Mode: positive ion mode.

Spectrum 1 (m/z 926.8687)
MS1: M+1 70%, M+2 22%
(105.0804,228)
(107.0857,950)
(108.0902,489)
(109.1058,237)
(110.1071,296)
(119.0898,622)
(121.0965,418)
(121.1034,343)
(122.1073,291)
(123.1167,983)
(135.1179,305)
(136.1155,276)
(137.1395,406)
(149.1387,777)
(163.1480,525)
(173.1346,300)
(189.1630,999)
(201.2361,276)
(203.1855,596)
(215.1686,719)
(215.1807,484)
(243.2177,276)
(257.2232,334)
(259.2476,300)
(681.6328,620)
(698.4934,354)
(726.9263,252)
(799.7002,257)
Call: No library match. Formula: undetermined. By mass alone: 163.1480 C12H19+, 149.1387 C5H17N4O+, 135.1179 C10H15+, 123.1167 C9H15+, 107.0857 C8H11+. Retention 10.4 min. Collision energy 20.

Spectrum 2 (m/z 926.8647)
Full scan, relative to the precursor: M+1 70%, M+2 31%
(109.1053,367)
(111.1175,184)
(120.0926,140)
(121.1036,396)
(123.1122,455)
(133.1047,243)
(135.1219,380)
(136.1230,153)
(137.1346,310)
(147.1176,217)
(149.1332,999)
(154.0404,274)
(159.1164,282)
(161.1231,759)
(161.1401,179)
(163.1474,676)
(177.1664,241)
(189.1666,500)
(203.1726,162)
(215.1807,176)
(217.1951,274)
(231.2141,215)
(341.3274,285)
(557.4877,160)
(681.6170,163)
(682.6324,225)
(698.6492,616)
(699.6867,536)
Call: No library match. Formula: undetermined. By mass alone: 163.1474 C12H19+, 161.1401 C6H17N4O+, 159.1164 C12H15+, 149.1332 C11H17+, 147.1176 C11H15+, 111.1175 C8H15+. Retention 10.4 min. Collision energy 20.

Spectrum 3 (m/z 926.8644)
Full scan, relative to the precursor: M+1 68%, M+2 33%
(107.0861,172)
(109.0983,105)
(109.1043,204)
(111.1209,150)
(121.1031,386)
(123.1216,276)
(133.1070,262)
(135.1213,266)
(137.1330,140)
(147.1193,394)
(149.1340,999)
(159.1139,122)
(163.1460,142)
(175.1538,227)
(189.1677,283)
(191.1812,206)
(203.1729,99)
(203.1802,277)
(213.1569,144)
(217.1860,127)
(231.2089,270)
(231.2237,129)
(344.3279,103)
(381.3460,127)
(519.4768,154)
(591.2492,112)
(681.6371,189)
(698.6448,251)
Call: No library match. Formula: undetermined. By mass alone: 137.1330 C10H17+, 107.0861 C8H11+. Retention 10.4 min. Collision energy 20.

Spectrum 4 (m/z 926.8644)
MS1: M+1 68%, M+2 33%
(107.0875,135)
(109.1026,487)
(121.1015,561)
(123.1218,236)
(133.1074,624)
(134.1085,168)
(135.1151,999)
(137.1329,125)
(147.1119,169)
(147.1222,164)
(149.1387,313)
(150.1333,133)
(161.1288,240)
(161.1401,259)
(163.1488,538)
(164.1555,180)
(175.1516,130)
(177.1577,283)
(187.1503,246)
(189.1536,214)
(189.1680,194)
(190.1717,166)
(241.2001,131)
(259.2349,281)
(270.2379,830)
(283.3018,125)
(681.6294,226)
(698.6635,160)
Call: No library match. Formula: undetermined. By mass alone: 163.1488 C12H19+, 161.1401 C6H17N4O+, 149.1387 C5H17N4O+, 147.1119 C6H15N2O2+, 137.1329 C10H17+. Retention 10.4 min. Collision energy 20.

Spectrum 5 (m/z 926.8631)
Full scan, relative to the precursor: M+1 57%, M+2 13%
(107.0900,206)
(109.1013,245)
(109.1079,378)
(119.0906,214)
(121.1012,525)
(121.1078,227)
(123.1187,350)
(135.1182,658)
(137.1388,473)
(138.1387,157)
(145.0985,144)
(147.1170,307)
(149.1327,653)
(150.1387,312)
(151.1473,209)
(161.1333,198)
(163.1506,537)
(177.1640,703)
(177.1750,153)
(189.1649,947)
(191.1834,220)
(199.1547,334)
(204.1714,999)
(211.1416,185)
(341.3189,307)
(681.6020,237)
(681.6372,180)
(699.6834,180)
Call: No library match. Formula: undetermined. By mass alone: 161.1333 C12H17+, 149.1327 C11H17+, 147.1170 C11H15+, 109.1013 C8H13+. Retention 10.4 min. Collision energy 20.

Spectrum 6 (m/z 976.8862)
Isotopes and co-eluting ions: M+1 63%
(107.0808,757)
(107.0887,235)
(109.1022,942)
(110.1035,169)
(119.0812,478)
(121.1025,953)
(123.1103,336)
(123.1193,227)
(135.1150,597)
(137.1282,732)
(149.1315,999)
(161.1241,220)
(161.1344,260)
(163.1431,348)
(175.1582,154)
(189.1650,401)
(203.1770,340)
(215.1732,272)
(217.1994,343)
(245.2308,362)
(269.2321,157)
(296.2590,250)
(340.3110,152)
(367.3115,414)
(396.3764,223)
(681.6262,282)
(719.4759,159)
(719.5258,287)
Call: Ion formula probably C61H118NO7+. Some main peaks are unassigned, so the spectrum may be mixed. Retention 10.3 min. Collision energy 20.

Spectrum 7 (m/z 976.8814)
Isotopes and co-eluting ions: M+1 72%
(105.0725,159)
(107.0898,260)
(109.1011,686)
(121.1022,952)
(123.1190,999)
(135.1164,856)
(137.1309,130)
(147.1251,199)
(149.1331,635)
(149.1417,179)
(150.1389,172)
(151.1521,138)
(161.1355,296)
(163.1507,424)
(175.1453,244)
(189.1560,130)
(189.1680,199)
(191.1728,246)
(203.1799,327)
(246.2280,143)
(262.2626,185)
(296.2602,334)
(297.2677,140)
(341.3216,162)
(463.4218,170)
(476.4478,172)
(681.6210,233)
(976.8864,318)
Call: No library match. Formula: undetermined. By mass alone: 149.1331 C11H17+, 147.1251 C5H15N4O+, 135.1164 C10H15+, 109.1011 C8H13+. Retention 10.3 min. Collision energy 20.

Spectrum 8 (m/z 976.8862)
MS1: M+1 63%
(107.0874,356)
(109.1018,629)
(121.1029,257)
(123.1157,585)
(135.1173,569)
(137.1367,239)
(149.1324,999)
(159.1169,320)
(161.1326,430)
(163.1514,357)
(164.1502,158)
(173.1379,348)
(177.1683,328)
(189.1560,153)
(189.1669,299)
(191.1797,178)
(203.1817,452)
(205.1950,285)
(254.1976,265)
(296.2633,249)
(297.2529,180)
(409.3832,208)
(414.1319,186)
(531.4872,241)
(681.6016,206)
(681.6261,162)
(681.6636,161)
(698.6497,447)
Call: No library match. Formula: undetermined. By mass alone: 161.1326 C12H17+, 159.1169 C12H15+, 149.1324 C11H17+, 135.1173 C10H15+, 109.1018 C8H13+. Retention 10.3 min. Collision energy 20.

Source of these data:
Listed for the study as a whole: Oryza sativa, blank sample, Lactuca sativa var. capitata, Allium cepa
Acquired on: Waters Xevo G2 Q-Tof
Run details: tissue: leaf, stem; growth med: soil (promix and vermiculite); organism: Ricinus communis
Study: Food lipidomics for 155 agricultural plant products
